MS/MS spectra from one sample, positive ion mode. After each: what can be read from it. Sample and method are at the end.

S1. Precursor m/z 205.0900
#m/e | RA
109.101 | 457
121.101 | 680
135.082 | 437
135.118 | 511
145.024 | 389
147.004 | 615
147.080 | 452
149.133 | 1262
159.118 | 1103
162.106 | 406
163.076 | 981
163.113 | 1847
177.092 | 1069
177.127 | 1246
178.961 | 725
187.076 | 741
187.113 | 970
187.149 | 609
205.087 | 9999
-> Fragments with one fitting formula: 109.101 C8H13+. Elutes at 10.4 min.

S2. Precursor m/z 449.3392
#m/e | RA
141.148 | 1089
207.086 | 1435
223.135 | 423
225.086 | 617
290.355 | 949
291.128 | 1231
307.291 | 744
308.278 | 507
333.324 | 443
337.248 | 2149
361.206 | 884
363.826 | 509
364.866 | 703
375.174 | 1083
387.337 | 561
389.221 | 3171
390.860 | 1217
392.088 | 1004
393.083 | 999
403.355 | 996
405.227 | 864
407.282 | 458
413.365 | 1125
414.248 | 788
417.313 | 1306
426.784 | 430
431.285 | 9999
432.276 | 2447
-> Ion formula probably C26H45N2O4+. A better scan would help confirm this. Elutes at 11.4 min.

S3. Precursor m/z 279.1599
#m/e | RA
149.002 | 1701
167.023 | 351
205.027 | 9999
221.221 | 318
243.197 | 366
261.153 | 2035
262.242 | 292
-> The ion is C16H23O4+. A better scan would help confirm this. Some main peaks are unassigned, so the spectrum may be mixed. Elutes at 10.3 min.

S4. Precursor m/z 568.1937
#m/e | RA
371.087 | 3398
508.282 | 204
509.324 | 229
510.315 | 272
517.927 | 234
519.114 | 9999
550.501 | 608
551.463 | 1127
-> Likely siloxane background ion. A better scan would help confirm this. Elutes at 11.0 min.

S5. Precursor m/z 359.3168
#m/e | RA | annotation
95.086 | 6941 | C7H11+
109.101 | 6302 | C8H13+
150.145 | 3650 | 
215.987 | 3178 | 
220.164 | 3414 | 
262.928 | 3554 | 
278.088 | 2783 | 
341.305 | 9999 | C21H41O3+
-> Probably MG 18:0, C21H42O4, as [M+H]+. Elutes at 11.6 min.

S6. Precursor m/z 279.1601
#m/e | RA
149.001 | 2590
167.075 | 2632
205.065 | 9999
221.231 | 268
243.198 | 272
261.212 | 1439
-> The ion is C16H23O4+. A better scan would help confirm this. Some main peaks are unassigned, so the spectrum may be mixed. Elutes at 11.4 min.

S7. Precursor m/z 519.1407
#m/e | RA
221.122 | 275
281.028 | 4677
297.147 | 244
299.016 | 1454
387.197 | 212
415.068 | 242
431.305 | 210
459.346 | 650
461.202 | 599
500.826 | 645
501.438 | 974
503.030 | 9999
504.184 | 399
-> Likely siloxane background ion. A better scan would help confirm this. Elutes at 11.1 min.

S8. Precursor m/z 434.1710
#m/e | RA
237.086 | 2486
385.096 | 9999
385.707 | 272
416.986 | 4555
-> Ion formula probably C22H26F2N3O2S+. A better scan would help confirm this. Some main peaks are unassigned, so the spectrum may be mixed. Elutes at 10.0 min.

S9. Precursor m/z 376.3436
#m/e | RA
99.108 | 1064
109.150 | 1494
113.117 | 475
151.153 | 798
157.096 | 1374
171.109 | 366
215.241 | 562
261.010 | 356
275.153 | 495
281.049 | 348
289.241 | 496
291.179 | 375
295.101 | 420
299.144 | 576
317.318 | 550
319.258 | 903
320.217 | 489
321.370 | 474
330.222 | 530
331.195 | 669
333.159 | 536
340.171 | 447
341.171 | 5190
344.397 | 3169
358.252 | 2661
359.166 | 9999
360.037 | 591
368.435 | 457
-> Ion formula probably C21H46NO4+. A better scan would help confirm this. Some main peaks are unassigned, so the spectrum may be mixed. Elutes at 11.6 min.

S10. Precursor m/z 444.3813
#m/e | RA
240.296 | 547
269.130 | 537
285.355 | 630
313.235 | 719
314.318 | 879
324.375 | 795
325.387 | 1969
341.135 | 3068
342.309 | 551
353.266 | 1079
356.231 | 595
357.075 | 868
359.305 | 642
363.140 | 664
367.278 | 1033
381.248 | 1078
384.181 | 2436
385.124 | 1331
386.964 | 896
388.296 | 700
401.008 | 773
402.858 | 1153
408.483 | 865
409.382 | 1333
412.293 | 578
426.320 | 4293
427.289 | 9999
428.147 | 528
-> Likely siloxane background ion. A better scan would help confirm this. Elutes at 10.2 min.

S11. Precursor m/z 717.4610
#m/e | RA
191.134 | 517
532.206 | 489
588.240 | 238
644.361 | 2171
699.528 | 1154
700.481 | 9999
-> Ion formula probably C42H61N4O6+. A better scan would help confirm this. Some main peaks are unassigned, so the spectrum may be mixed. Elutes at 10.5 min.

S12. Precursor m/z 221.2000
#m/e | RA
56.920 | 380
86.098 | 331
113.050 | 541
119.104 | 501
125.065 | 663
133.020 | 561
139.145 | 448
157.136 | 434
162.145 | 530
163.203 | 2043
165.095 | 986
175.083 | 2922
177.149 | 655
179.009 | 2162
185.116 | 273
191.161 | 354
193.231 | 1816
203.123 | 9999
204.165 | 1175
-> Ion formula probably C14H25N2+. A better scan would help confirm this. Elutes at 10.8 min.

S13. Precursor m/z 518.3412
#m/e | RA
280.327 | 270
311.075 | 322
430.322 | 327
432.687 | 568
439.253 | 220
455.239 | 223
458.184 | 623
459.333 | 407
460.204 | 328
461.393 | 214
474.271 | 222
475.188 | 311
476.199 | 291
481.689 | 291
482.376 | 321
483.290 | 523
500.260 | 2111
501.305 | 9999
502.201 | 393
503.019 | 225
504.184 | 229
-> Ion formula probably C30H49NO4P+. This ion alone may not settle the call. Elutes at 11.4 min.

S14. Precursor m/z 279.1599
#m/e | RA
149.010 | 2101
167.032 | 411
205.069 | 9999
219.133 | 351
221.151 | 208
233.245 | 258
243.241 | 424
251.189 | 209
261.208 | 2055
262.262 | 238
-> The ion is C16H23O4+. A better scan would help confirm this. Some main peaks are unassigned, so the spectrum may be mixed. Elutes at 10.8 min.

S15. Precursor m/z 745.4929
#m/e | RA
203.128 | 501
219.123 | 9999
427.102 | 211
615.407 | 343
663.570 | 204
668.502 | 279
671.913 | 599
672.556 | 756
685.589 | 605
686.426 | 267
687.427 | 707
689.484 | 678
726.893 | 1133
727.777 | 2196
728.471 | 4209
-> Ion formula probably C44H65N4O6+. This ion alone may not settle the call. Elutes at 11.1 min.

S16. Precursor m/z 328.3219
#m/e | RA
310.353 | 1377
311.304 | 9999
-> The ion is C20H42NO2+. Some main peaks are unassigned, so the spectrum may be mixed. Elutes at 10.9 min.

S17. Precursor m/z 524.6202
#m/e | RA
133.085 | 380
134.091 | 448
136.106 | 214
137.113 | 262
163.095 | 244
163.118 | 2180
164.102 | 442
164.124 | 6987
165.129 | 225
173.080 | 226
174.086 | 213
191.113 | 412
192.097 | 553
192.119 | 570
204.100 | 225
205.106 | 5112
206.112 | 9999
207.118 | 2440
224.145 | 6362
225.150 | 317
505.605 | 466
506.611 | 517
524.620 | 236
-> Likely inorganic or metal-containing ion. A better scan would help confirm this. Elutes at 11.7 min.

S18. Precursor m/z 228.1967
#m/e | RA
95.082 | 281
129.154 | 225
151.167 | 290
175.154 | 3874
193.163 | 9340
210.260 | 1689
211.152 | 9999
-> Ion formula probably C13H26NO2+. A better scan would help confirm this. Some main peaks are unassigned, so the spectrum may be mixed. Elutes at 10.2 min.

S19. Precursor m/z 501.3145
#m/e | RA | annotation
333.127 | 1015 | C18H22O4P+
389.189 | 9999 | C22H30O4P+
445.252 | 4084 | C26H38O4P+
501.318 | 695 | C30H46O4P+ (precursor)
-> C30H46O4P+; most likely C30H45O4P as [M+H]+. No structure assigned. Elutes at 11.3 min.
Possible structures for C30H45O4P [M+H]+ (probability): CC1c2cc(C(C)(C)C)cc(C(C)(C)C)c2OP(=O)(O)Oc2c1cc(C(C)(C)C)cc2C(C)(C)C: 0.22; Cc1c(C(C)(C)C)cc(C(C)(C)C)c2c1-c1c(C)c(C(C)(C)C)cc(C(C)(C)C)c1OP(=O)(O)O2: 0.06; CC(C)(C)c1cc2c(c(C(C)(C)C)c1)OP(=O)(O)Oc1c(cc(C(C)(C)C)cc1C(C)(C)C)CC2: 0.04; none of these: 0.68

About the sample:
Mass spectrometer: LTQ Velos ETD
Method: LC-MS/MS lipidomics, positive mode
Run type: pooled QC
Title: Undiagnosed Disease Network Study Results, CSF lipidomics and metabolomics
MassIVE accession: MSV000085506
